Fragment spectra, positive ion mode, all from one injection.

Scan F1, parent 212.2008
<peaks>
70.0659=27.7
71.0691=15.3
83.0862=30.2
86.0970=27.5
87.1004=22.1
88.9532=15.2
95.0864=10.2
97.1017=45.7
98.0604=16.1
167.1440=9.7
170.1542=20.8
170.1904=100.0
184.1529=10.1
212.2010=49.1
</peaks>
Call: Assigned ions: 170.1904 C11H24N+, 97.1017 C7H13+, 83.0862 C6H11+, 70.0659 C4H8N+. C13H26NO+; most likely C13H25NO as [M+H]+. No structure assigned. Confidence 0.81. Elutes at 945 s.
Structure candidates for C13H25NO [M+H]+, most likely first: 15% N-undec-10-enylacetamide, C=CCCCCCCCCCNC(C)=O | 85% other

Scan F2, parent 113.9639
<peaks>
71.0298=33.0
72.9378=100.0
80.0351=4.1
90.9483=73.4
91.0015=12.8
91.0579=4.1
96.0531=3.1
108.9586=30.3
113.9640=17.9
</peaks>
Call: Likely iron adduct ion: FeC2H4NO+. Confidence 0.97. Elutes at 935 s.

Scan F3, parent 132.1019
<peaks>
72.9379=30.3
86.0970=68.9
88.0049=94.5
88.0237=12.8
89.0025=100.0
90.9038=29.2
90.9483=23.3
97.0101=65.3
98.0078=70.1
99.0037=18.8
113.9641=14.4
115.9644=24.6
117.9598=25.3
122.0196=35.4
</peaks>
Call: C6H14NO2+; most likely C6H13NO2 as [M+H]+. No structure assigned. Much of the strong signal is not assigned to this ion. Elutes at 951 s.

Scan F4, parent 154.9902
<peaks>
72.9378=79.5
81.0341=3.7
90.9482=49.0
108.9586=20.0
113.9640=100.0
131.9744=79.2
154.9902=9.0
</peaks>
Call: Reads as inorganic or metal-containing ion. Confidence 0.80. Elutes at 935 s.

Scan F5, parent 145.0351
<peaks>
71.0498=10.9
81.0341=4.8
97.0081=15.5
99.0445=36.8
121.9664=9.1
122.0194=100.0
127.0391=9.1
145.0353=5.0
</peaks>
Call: Unassigned. Elutes at 938 s.

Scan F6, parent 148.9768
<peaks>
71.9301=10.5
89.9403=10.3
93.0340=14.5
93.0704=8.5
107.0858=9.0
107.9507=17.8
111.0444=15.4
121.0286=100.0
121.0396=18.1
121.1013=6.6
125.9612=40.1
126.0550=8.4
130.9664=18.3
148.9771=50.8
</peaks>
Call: Likely iron adduct ion: FeC2H7NO3+. Confidence 0.97. Elutes at 948 s.

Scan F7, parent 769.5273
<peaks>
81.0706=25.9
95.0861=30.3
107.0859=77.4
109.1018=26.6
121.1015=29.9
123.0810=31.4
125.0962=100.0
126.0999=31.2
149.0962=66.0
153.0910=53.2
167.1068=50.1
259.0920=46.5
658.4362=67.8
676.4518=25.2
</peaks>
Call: Small ions: 149.0962 C10H13O+, 125.0962 C8H13O+, 107.0859 C8H11+. Elutes at 926 s.

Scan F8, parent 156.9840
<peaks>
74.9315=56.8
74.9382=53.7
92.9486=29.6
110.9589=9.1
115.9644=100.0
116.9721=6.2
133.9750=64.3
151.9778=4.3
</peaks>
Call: Reads as inorganic or metal-containing ion. Confidence 0.80. Elutes at 950 s.

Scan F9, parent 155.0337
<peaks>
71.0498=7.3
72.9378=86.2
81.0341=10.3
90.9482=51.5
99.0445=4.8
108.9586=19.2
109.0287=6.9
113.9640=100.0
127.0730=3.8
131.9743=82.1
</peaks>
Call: Composition C7H7O4+; not identified further. A better scan would help confirm this. Much of the strong signal is not assigned to this ion. Elutes at 945 s.

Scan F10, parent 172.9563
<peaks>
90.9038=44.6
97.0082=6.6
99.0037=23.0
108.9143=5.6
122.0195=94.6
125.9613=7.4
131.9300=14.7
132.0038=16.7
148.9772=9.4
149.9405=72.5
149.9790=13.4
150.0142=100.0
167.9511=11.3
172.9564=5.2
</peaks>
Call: Reads as inorganic or metal-containing ion. A better scan would help confirm this. Confidence 0.78. Elutes at 946 s.

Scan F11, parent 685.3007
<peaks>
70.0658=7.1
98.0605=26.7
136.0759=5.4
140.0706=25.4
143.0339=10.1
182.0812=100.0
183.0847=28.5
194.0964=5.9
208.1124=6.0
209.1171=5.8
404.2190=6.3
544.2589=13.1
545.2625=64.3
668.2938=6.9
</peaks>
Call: Small ions: 140.0706 C7H10NO2+, 136.0759 C8H10NO+, 98.0605 C5H8NO+. Elutes at 928 s.

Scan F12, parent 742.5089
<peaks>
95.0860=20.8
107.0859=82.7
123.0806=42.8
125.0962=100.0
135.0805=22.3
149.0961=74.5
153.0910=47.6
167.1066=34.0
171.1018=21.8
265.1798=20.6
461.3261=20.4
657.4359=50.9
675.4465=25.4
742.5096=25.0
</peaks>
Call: Fragment formulas: 125.0962 C8H13O+, 107.0859 C8H11+. [M+NH4]+ of C40H68O11; best candidate, uncertain: Nigericin, COC1CC(CC2CCC(C)C(C(C)C(=O)O)O2)OC2(OC(C)(C3CCC(C)(C4OC(C5OC(O)(CO)C(C)CC5C)CC4C)O3)CC2C)C1C. Confidence 0.53. Elutes at 922 s.
Structure candidates for C40H68O11 [M+NH4]+, most likely first: 53% Nigericin, COC1CC(CC2CCC(C)C(C(C)C(=O)O)O2)OC2(OC(C)(C3CCC(C)(C4OC(C5OC(O)(CO)C(C)CC5C)CC4C)O3)CC2C)C1C | 12% Abierixin, COC1CC(CC(O)CCC(C)C=C(C)C(=O)O)OC2(OC(C)(C3CCC(C)(C4OC(C5OC(O)(CO)C(C)CC5C)CC4C)O3)CC2C)C1C | 4% CC1CC(C)C(O)(CO)OC1C1CC(C)C(C2(C)CCC(C3(C)CC(C)C4(OC(CC5CCC(C)C(C(C)C(=O)O)O5)CC(CO)C4C)O3)O2)O1 | 31% other

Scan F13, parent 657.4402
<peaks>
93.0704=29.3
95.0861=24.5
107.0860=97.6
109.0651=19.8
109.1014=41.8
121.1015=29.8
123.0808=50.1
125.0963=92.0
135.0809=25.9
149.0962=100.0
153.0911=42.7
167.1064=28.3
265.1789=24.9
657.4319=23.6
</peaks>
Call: Small ions: 149.0962 C10H13O+, 125.0963 C8H13O+, 107.0860 C8H11+. Elutes at 926 s.

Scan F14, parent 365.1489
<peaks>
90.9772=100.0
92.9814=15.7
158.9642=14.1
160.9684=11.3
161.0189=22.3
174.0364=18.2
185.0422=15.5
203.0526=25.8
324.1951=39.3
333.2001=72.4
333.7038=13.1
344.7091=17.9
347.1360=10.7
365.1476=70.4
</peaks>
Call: Unknown. Elutes at 929 s.

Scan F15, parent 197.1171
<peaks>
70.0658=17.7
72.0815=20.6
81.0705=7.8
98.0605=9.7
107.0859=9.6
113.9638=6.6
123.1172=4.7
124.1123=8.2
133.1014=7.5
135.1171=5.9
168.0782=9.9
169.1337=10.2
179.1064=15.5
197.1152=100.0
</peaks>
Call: Neutral losses: H2O to 179.1064, CH2O2 + H2O to 133.1014, C2H2O3 to 123.1172. Small ions: 124.1123 C8H14N+, 107.0859 C8H11+, 81.0705 C6H9+. Elutes at 946 s.

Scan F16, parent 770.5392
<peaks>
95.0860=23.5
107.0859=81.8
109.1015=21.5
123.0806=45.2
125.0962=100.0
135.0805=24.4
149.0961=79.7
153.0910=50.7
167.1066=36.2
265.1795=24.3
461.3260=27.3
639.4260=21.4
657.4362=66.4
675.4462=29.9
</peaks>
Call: Peaks explained: 657.4362 C39H61O8+, 149.0961 C10H13O+, 125.0962 C8H13O+, 107.0859 C8H11+. C42H76NO11+; most likely C42H72O11 as [M+NH4]+. No structure assigned. Confidence 0.81. Elutes at 922 s.

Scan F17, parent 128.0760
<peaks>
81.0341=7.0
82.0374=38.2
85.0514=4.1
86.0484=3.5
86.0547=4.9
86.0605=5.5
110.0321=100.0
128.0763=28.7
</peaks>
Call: No annotation. Elutes at 942 s.

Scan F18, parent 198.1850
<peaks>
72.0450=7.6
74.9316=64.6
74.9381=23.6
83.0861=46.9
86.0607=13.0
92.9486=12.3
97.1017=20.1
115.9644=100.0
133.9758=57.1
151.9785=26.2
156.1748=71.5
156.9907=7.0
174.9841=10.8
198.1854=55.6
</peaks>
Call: Composition C12H24NO+; not identified further. A better scan would help confirm this. Much of the strong signal is not assigned to this ion. Elutes at 941 s.

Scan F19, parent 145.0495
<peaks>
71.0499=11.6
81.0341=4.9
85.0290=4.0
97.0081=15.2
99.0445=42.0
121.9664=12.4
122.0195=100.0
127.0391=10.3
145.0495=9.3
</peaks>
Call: Peaks explained: 127.0391 C6H7O3+, 99.0445 C5H7O2+, 71.0499 C4H7O+. Composition C6H9O4+; not identified further. Much of the strong signal is not assigned to this ion. Elutes at 936 s.

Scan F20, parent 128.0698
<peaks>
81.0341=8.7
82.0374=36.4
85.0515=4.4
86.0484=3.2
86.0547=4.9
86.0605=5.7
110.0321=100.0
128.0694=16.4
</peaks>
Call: Small ions: 86.0605 C4H8NO+, 81.0341 C5H5O+. Elutes at 943 s.

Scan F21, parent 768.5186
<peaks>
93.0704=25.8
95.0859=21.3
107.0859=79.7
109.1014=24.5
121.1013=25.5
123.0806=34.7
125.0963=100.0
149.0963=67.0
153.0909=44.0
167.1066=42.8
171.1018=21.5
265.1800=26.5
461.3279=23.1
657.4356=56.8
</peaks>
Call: Small ions: 149.0963 C10H13O+, 125.0963 C8H13O+, 107.0859 C8H11+. Elutes at 922 s.

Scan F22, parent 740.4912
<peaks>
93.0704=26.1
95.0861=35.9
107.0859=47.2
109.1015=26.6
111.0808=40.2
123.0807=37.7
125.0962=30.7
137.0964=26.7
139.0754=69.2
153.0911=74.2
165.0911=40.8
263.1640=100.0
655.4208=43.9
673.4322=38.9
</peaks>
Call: Fragments: 655.4208 C39H59O8+, 263.1640 C16H23O3+, 165.0911 C10H13O2+, 153.0911 C9H13O2+, 139.0754 C8H11O2+, 107.0859 C8H11+. C40H70NO11+; most likely C40H66O11 as [M+NH4]+. No structure assigned. Confidence 0.89. Elutes at 919 s.

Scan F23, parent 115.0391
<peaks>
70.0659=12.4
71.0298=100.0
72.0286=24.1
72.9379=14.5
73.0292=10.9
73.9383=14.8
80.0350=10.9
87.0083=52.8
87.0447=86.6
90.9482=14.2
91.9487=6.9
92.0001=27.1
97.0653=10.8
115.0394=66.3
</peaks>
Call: Neutral losses: CO to 87.0447, C2H4 to 87.0083. Small ions: 87.0447 C4H7O2+, 87.0083 C3H3O3+. Elutes at 950 s.

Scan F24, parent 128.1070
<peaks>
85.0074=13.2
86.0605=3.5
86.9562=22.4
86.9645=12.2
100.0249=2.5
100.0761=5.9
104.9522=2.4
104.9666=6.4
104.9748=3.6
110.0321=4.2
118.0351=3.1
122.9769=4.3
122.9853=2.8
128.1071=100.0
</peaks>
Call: Peaks explained: 100.0761 C5H10NO+, 86.0605 C4H8NO+. Ion formula probably C7H14NO+. Elutes at 930 s.

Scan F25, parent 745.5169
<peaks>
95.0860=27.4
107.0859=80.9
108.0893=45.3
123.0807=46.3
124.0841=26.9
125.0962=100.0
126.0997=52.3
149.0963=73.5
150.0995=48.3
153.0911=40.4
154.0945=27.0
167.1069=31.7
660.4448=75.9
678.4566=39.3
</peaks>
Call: Small ions: 149.0963 C10H13O+, 125.0962 C8H13O+, 107.0859 C8H11+. Elutes at 923 s.

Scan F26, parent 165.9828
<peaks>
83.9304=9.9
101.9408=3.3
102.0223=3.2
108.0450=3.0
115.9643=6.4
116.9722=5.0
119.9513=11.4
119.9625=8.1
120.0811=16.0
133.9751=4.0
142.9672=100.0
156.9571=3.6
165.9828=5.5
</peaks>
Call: Likely chromium adduct ion: CrC4H6N2O2+. Confidence 0.56. Elutes at 949 s.

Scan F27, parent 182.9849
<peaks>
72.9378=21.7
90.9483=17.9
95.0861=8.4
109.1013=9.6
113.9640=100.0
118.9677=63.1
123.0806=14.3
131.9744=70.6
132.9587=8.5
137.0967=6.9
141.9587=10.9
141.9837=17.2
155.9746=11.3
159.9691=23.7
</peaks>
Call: Reads as inorganic or metal-containing ion. Confidence 0.80. Elutes at 948 s.

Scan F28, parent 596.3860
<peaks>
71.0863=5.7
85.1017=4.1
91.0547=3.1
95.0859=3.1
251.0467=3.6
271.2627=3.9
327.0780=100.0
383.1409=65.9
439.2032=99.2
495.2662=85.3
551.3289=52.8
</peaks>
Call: Ion formula probably C36H55NO4P+. This spectrum alone may not be enough to confirm it. Confidence 0.54. Elutes at 918 s.

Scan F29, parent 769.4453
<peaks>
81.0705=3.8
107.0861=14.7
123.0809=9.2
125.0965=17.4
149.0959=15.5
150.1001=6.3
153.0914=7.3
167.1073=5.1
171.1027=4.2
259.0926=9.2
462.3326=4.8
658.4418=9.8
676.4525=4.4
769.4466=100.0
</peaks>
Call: Small ions: 125.0965 C8H13O+, 123.0809 C8H11O+, 107.0861 C8H11+. Elutes at 924 s.

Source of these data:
Source given for the study: Streptomyces
MS platform: Q Exactive
Extract: methanol
Dataset: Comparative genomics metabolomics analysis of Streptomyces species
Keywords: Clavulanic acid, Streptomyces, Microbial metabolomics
